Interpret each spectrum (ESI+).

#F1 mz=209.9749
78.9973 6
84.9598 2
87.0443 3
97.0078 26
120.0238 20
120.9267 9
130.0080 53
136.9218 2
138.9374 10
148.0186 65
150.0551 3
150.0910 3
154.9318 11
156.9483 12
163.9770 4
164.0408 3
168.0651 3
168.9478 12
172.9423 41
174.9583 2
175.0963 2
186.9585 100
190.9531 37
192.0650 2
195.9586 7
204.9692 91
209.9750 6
Likely inorganic or metal-containing ion. RT 0.7 min.

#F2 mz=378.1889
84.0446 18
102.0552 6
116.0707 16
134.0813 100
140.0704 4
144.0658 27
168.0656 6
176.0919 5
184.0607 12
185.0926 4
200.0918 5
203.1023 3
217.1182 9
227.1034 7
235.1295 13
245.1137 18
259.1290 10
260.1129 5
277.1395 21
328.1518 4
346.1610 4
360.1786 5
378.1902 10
C15H28N3O8+; most likely C15H27N3O8 as [M+H]+. No structure assigned. Likely class: Carboxylic acids and derivatives. RT 0.7 min.
Assigned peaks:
  84.0446 C4H6NO+
  102.0552 C4H8NO2+
  116.0707 C5H10NO2+
  134.0813 C5H12NO3+
  140.0704 C7H10NO2+
  144.0658 C6H10NO3+
  168.0656 C8H10NO3+
  176.0919 C7H14NO4+
  184.0607 C8H10NO4+ (C7H18N2O4 lost)
  200.0918 C9H14NO4+ (C6H14N2O4 lost)
  217.1182 C9H17N2O4+ (C6H11NO4 lost)
  227.1034 C10H15N2O4+ (C5H13NO4 lost)
  235.1295 C9H19N2O5+ (C6H9NO3 lost)
  245.1137 C10H17N2O5+ (C5H11NO3 lost)
  259.1290 C11H19N2O5+ (C4H9NO3 lost)
  260.1129 C11H18NO6+ (C4H10N2O2 lost)
  277.1395 C11H21N2O6+ (C4H7NO2 lost)
  328.1518 C14H22N3O6+ (CH6O2 lost)
  346.1610 C14H24N3O7+ (CH4O lost)
  378.1902 C15H28N3O8+ (precursor)

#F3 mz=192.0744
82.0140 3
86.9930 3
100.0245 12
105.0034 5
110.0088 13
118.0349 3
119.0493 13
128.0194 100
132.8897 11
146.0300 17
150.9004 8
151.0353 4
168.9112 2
The ion is C7H11N3NaO2+. This ion alone may not settle the call. Much of the strong signal is not assigned to this ion. RT 0.6 min.

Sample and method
Source given for the study: environmental samples
Acquired on: Q Exactive
Material: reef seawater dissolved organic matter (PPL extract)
Extract: solid-phase extraction (PPL)
Setting: coral reef, Moorea
Title: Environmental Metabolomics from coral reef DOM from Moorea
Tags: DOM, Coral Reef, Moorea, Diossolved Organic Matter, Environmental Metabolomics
